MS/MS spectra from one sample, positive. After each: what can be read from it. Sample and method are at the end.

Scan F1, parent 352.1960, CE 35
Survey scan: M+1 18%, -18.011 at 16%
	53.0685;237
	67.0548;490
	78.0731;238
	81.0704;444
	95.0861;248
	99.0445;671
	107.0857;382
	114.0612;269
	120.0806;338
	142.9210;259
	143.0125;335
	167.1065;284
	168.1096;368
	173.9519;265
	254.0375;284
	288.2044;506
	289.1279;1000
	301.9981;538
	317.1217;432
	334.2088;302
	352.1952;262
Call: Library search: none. No formula scored well. Small ions: 107.0857 C8H11+, 99.0445 C5H7O2+, 95.0861 C7H11+, 81.0704 C6H9+, 67.0548 C5H7+. RT 133 s.

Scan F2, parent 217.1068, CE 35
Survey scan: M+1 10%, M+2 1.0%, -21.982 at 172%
	55.0550;90 = C4H7+ (loss of C6H10O5)
	83.0497;242 = C5H7O+ (loss of C5H10O4)
	83.0861;22
	85.0653;35
	87.0446;32
	89.0238;43 = C3H5O3+ (loss of C7H12O2)
	89.0602;145 = C4H9O2+ (loss of C6H8O3)
	101.0601;157 = C5H9O2+ (loss of C5H8O3)
	111.0443;676 = C6H7O2+ (loss of C4H10O3)
	113.0599;29
	127.0755;70 = C7H11O2+ (loss of C3H6O3)
	129.0547;179 = C6H9O3+ (loss of C4H8O2)
	155.0702;990 = C8H11O3+ (loss of C2H6O2)
	173.0808;875 = C8H13O4+ (loss of C2H4O)
	199.0964;100 = C10H15O4+ (loss of H2O)
	217.1069;1000 = C10H17O5+ (precursor)
Call: Tentatively Lactone G (AA-DEG), O=C1CCCCC(=O)OCCOCCO1 (C10H16O5, [M+H]+). (p = 0.62). RT 144 s.
Possible structures for C10H16O5 [M+H]+ (probability): Lactone G (AA-DEG), O=C1CCCCC(=O)OCCOCCO1 0.62 | not listed 0.38

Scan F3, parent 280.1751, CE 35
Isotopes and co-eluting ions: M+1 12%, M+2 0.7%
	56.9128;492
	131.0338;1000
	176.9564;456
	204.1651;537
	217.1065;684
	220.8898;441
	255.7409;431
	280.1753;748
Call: Ion formula probably C12H26NO6+. A better scan would help confirm this. RT 144 s.

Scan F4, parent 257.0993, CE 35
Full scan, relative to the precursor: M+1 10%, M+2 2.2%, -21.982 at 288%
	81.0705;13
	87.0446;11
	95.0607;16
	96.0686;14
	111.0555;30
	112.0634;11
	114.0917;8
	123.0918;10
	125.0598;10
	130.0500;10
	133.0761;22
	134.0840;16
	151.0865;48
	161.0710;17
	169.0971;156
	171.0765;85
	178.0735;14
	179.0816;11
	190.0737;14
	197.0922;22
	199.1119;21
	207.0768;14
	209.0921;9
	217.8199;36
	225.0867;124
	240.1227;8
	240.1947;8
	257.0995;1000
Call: Ion formula probably C10H18NaO6+. RT 146 s.

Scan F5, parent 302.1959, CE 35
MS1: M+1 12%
	62.0608;77 = C2H8NO+
	81.0705;93 = C6H9+
	84.0814;54 = C5H10N+
	102.0917;1000 = C5H12NO+
	123.1170;302 = C9H15+ (loss of C6H13NO5)
	128.1072;44 = C7H14NO+ (loss of C8H14O4)
	202.1073;31
	302.1958;981 = C15H28NO5+ (precursor)
Call: Tentatively CC1(C)CC(OC(=O)CCC(=O)O)CC(C)(C)N1CCO (C15H27NO5, [M+H]+). (p = 0.64). RT 124 s.
Possible structures for C15H27NO5 [M+H]+ (probability): CC1(C)CC(OC(=O)CCC(=O)O)CC(C)(C)N1CCO 0.64 | CC1(C)CC(O)CC(C)(C)N1CCOC(=O)CCC(=O)O 0.05 | CCON1C(C)(C)CC(OC(=O)CCC(=O)O)CC1(C)C 0.04 | CC(O)N1C(C)(C)CC(OC(=O)CCC(=O)O)CC1(C)C 0.03 | not listed 0.24

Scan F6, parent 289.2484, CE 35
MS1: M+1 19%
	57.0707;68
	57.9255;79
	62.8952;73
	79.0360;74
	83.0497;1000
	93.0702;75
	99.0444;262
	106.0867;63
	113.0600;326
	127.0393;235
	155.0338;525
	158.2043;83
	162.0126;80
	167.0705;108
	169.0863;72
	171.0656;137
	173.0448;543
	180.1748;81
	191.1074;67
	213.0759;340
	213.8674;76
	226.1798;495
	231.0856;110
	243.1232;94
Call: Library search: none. No formula scored well. Small ions: 106.0867 C4H12NO2+, 83.0497 C5H7O+. RT 126 s.

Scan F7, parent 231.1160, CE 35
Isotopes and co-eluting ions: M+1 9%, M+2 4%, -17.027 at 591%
	55.0550;80 = C4H7+ (loss of C6H12N2O2S)
	69.0706;55 = C5H9+ (loss of C5H10N2O2S)
	72.0814;172 = C4H10N+ (loss of C6H9NO2S)
	73.0291;234 = C3H5O2+ (loss of C7H14N2S)
	81.0706;57 = C6H9+ (loss of C4H10N2O2S)
	83.0498;146 = C5H7O+ (loss of C5H12N2OS)
	83.0861;50 = C6H11+ (loss of C4H8N2O2S)
	86.0970;227 = C5H12N+ (loss of C5H7NO2S)
	95.0496;96 = C6H7O+ (loss of C4H12N2OS)
	99.0444;71 = C5H7O2+ (loss of C5H12N2S)
	100.0760;52 = C5H10NO+ (loss of C5H9NOS)
	101.0239;134
	101.0602;65 = C5H9O2+ (loss of C5H10N2S)
	114.0916;1000 = C6H12NO+ (loss of C4H7NOS)
	127.0393;61
	128.0708;55 = C6H10NO2+ (loss of C4H9NS)
	131.1179;280 = C6H15N2O+ (loss of C4H4OS)
	141.0005;192
	155.0343;71
	158.0271;179 = C6H8NO2S+ (loss of C4H11N)
	186.1489;51
	196.1331;61
	213.1597;279
	214.0896;172 = C10H16NO2S+ (loss of NH3)
	214.1437;346
	218.1104;64
	218.1230;130
	231.1126;57
Call: Likely formula C10H15NO2S ([M+NH4]+, ion C10H19N2O2S+). (p = 0.77). RT 144 s.

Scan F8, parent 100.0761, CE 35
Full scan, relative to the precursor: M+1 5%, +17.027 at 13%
	55.0550;6 = C4H7+ (loss of CH3NO)
	58.0295;24 = C2H4NO+ (loss of C3H6)
	69.0342;21 = C4H5O+ (loss of CH5N)
	70.0659;6 = C4H8N+ (loss of CH2O)
	72.0451;20 = C3H6NO+ (loss of C2H4)
	82.0657;30 = C5H8N+ (loss of H2O)
	83.0497;26 = C5H7O+ (loss of NH3)
	83.0861;8
	98.0605;6
	100.0761;1000 = C5H10NO+ (precursor)
Call: Likely formula C5H9NO ([M+H]+, ion C5H10NO+). (p = 0.85). RT 129 s.
Possible structures for C5H9NO [M+H]+ (probability): Butyl isocyanate, CCCCN=C=O 0.16 | 4-ethylazetidin-2-one, CCC1CC(=O)N1 0.07 | not listed 0.77

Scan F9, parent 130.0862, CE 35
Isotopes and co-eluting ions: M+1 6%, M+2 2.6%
	56.0502;381 = C3H6N+ (loss of C3H6O2)
	57.0706;729 = C4H9+ (loss of C2H3NO2)
	71.0499;155 = C4H7O+ (loss of C2H5NO)
	74.0971;1000 = C4H12N+ (loss of C2O2)
	84.0446;117 = C4H6NO+ (loss of C2H6O)
	84.9889;106
	87.0532;144
	88.0762;289 = C4H10NO+ (loss of C2H2O)
	112.0759;511 = C6H10NO+ (loss of H2O)
	130.0863;839 = C6H12NO2+ (precursor)
Call: Likely formula C6H11NO2 ([M+H]+, ion C6H12NO2+). (p = 0.86). RT 142 s.
Possible structures for C6H11NO2 [M+H]+ (probability): 2-iminohexanoic acid, CCCCC(=N)C(=O)O 0.07 | 2-imino-3-methylpentanoic acid, CCC(C)C(=N)C(=O)O 0.07 | N-(2-methylpropyl)-2-oxoacetamide, CC(C)CNC(=O)C=O 0.06 | not listed 0.80

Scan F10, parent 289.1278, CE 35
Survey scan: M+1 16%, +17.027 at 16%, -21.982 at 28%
	55.0185;25
	59.0499;91 = C3H7O+
	83.0497;1000 = C5H7O+
	85.0288;26
	99.0444;87 = C5H7O2+ (loss of C8H14O5)
	113.0235;64 = C5H5O3+ (loss of C8H16O4)
	113.0600;255 = C6H9O2+ (loss of C7H12O5)
	127.0392;163 = C6H7O3+ (loss of C7H14O4)
	155.0338;498 = C7H7O4+ (loss of C6H14O3)
	161.0596;32
	167.0701;48 = C9H11O3+ (loss of C4H10O4)
	171.0652;240 = C8H11O4+ (loss of C5H10O3)
	173.0444;621 = C7H9O5+ (loss of C6H12O2)
	185.0805;51 = C9H13O4+ (loss of C4H8O3)
	213.0756;352 = C10H13O5+ (loss of C3H8O2)
	217.0499;22
	231.0863;125 = C10H15O6+ (loss of C3H6O)
	237.0140;21
	243.1227;136 = C12H19O5+ (loss of CH2O2)
	271.1171;48
	289.1278;846 = C13H21O7+ (precursor)
Call: Likely formula C13H20O7 ([M+H]+, ion C13H21O7+). (p = 0.71). RT 137 s.
Possible structures for C13H20O7 [M+H]+ (probability): CC1(C)OCC(C2OC(=O)C3(CO)OC(C)(C)OC23)O1 0.20 | CC1(C)OC2OC(COC=O)C3OC(C)(C)OC3C2O1 0.08 | CC1(C)OCC(C2OC(=O)C(O)C3OC(C)(C)OC23)O1 0.07 | not listed 0.65

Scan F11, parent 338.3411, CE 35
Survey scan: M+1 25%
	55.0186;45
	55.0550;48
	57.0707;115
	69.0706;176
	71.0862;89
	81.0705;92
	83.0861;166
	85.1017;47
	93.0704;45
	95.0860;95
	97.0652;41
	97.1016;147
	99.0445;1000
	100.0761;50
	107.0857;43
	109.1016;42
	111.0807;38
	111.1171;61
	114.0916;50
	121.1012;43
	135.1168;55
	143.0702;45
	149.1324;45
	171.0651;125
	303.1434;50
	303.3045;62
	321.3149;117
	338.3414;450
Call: The ion is C22H44NO+. RT 132 s.

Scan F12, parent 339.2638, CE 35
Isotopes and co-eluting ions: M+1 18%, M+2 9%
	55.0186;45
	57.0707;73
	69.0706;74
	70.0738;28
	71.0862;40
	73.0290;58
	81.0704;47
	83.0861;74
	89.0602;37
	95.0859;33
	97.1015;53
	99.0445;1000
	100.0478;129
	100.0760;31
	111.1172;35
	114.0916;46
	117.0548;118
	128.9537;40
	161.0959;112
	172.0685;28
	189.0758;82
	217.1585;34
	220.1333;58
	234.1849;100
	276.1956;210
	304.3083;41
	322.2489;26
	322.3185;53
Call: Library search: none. Candidate ion formulas, none certain: C19H35N2O3+ 0.50. Small ions: 117.0548 C5H9O3+, 99.0445 C5H7O2+, 97.1015 C7H13+, 83.0861 C6H11+, 73.0290 C3H5O2+. RT 134 s.

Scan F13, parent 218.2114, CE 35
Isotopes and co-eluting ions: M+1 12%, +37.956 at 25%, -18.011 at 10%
	57.0706;28 = C4H9+ (loss of C8H19NO2)
	70.0659;48 = C4H8N+ (loss of C8H20O2)
	71.0862;25 = C5H11+ (loss of C7H17NO2)
	88.0762;81 = C4H10NO+ (loss of C8H18O)
	93.9272;10
	102.0916;17 = C5H12NO+ (loss of C7H16O)
	106.0866;50 = C4H12NO2+ (loss of C8H16)
	116.0035;11
	127.0978;10
	142.1230;20
	144.8533;10
	159.0206;12
	162.0917;19
	200.2011;43 = C12H26NO+ (loss of H2O)
	218.2115;1000 = C12H28NO2+ (precursor)
Call: Tentatively 2-[2-hydroxyethyl(octyl)amino]ethanol, CCCCCCCCN(CCO)CCO (C12H27NO2, [M+H]+). Likely class: Organonitrogen compounds. (p = 0.57). RT 125 s.
Possible structures (probability): 2-[2-hydroxyethyl(octyl)amino]ethanol, CCCCCCCCN(CCO)CCO as [M+H]+ 0.57 | Dodecanoic acid, CCCCCCCCCCCC(=O)O as [M+NH4]+ 0.07 | not listed 0.36

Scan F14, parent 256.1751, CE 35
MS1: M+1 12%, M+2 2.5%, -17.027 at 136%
	56.9700;42
	57.0706;67 = C4H9+ (loss of C6H17NO6)
	67.0550;55 = C5H7+ (loss of C5H19NO6)
	69.0705;49 = C5H9+ (loss of C5H17NO6)
	82.1050;47
	88.0762;132
	89.0602;946 = C4H9O2+ (loss of C6H17NO4)
	102.0917;96
	107.0709;44 = C4H11O3+ (loss of C6H15NO3)
	127.0727;42
	133.0860;545 = C6H13O3+ (loss of C4H13NO3)
	139.0725;68
	158.9347;44
	177.1124;85 = C8H17O4+ (loss of C2H9NO2)
	212.0331;59
	216.8742;326
	239.1487;1000 = C10H23O6+ (loss of NH3)
Call: [M+NH4]+ of C10H22O6, probably pentaethylene glycol, OCCOCCOCCOCCOCCO. Likely class: Organooxygen compounds. (p = 0.87). RT 128 s.
Possible structures for C10H22O6 [M+NH4]+ (probability): pentaethylene glycol, OCCOCCOCCOCCOCCO 0.87 | not listed 0.13

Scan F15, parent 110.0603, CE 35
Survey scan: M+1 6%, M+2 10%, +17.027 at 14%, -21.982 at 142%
	82.0657;20 = C5H8N+ (loss of CO)
	93.0705;7
	110.0603;1000 = C6H8NO+ (precursor)
Call: The ion is C6H8NO+. A better scan would help confirm this. (p = 0.97). RT 138 s.
Possible structures for C6H7NO [M+H]+ (probability): Cn1cccc1C=O 0.12 | not listed 0.88

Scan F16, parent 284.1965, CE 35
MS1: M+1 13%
	89.0602;244
	90.0636;35
	99.0445;239 = C5H7O2+ (loss of C9H19N3O)
	99.9761;21
	114.0913;20
	117.0548;1000 = C5H9O3+ (loss of C9H17N3)
	133.0861;105
	134.0893;23
	177.1123;29
	193.1337;70 = C11H17N2O+ (loss of C3H9NO2)
	195.1225;105
	218.7601;77
	239.1373;152
	239.1517;92
	267.1435;194
Call: Ion formula probably C14H26N3O3+. A better scan would help confirm this. (p = 0.84). RT 130 s.

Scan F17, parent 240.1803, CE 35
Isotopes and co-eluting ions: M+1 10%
	56.0502;34
	57.0706;32
	69.0705;63 = C5H9+ (loss of C5H17NO5)
	89.0602;500 = C4H9O2+ (loss of C6H17NO3)
	90.0636;99
	95.0860;24
	99.0445;26
	104.0709;52
	107.0706;54 = C4H11O3+ (loss of C6H15NO2)
	117.0548;28
	121.1015;22
	125.1075;31
	130.0864;23
	133.0859;204
	134.0893;89
	151.0963;32
	152.1181;54
	154.0499;40
	166.1420;29
	170.1290;75
	172.1334;23
	177.1110;76
	182.0447;53
	183.1748;24
	194.1369;217
	195.1226;1000 = C8H19O5+ (loss of C2H7N)
	213.1311;35
	222.1313;60
Call: [M+NH4]+ of C10H22O5, probably 3,6,9,12-Tetraoxatetradecan-1-ol, CCOCCOCCOCCOCCO. Likely class: Organooxygen compounds. A better scan would help confirm this. (p = 0.72). RT 128 s.
Possible structures for C10H22O5 [M+NH4]+ (probability): 3,6,9,12-Tetraoxatetradecan-1-ol, CCOCCOCCOCCOCCO 0.72 | not listed 0.28

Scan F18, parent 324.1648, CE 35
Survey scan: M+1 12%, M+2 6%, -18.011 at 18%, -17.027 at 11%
	50.0187;140
	57.0706;150 = C4H9+
	72.0302;137
	83.0497;330 = C5H7O+
	87.0445;231 = C4H7O2+
	89.0601;247 = C4H9O2+
	95.0860;158 = C7H11+
	97.0651;172 = C6H9O+
	98.0603;159 = C5H8NO+
	99.0444;254 = C5H7O2+
	100.0016;122
	110.0605;133 = C6H8NO+
	114.0914;364 = C6H12NO+
	127.0749;150 = C7H11O2+ (loss of C6H15NO6)
	152.1071;779 = C9H14NO+ (loss of C4H12O7)
	157.0494;363 = C7H9O4+ (loss of C6H17NO4)
	173.0446;189 = C7H9O5+ (loss of C6H17NO3)
	176.1066;318 = C11H14NO+ (loss of C2H12O7)
	194.1176;1000 = C11H16NO2+ (loss of C2H10O6)
	209.0161;152
	226.8270;159
	289.1279;765
	296.8641;145
	307.2021;164
Call: Ion formula probably C13H26NO8+. Another ion of the same compound would help confirm this. (p = 0.50). RT 137 s.

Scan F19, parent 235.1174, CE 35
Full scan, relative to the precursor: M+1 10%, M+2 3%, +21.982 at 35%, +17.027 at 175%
	55.0550;90 = C4H7+ (loss of C6H12O6)
	83.0497;185 = C5H7O+ (loss of C5H12O5)
	89.0602;101 = C4H9O2+ (loss of C6H10O4)
	101.0601;384 = C5H9O2+ (loss of C5H10O4)
	107.0705;57 = C4H11O3+ (loss of C6H8O3)
	111.0443;572 = C6H7O2+ (loss of C4H12O4)
	127.0758;21
	128.9535;28
	129.0547;276 = C6H9O3+ (loss of C4H10O3)
	147.0652;122 = C6H11O4+ (loss of C4H8O2)
	155.0702;462 = C8H11O3+ (loss of C2H8O3)
	173.0808;1000 = C8H13O4+ (loss of C2H6O2)
	199.0961;67 = C10H15O4+ (loss of 2 H2O)
	217.1070;642 = C10H17O5+ (loss of H2O)
Call: Tentatively 6-[2-(2-hydroxyethoxy)ethoxy]-6-oxohexanoic acid, O=C(O)CCCCC(=O)OCCOCCO (C10H18O6, [M+H]+). Likely class: Hydroxy acids and derivatives. (p = 0.53). RT 145 s.
Possible structures for C10H18O6 [M+H]+ (probability): 6-[2-(2-hydroxyethoxy)ethoxy]-6-oxohexanoic acid, O=C(O)CCCCC(=O)OCCOCCO 0.53 | bis(2-hydroxyethyl) hexanedioate, O=C(CCCCC(=O)OCCO)OCCO 0.18 | not listed 0.29

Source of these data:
Mass spectrometer: Q Exactive
Study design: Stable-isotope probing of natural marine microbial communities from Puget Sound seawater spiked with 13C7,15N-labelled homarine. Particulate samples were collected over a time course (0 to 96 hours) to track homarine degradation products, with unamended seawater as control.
Material: marine particulate matter on filter
Method: HILIC positive mode DDA
Latitude and longitude as deposited: 48.15 N, 123.01 W
Setting: Puget Sound seawater, 8 m depth, summer
Time: 12 hours
Treatment: 13C7,15N-labelled homarine
Dose: 90 nM
Data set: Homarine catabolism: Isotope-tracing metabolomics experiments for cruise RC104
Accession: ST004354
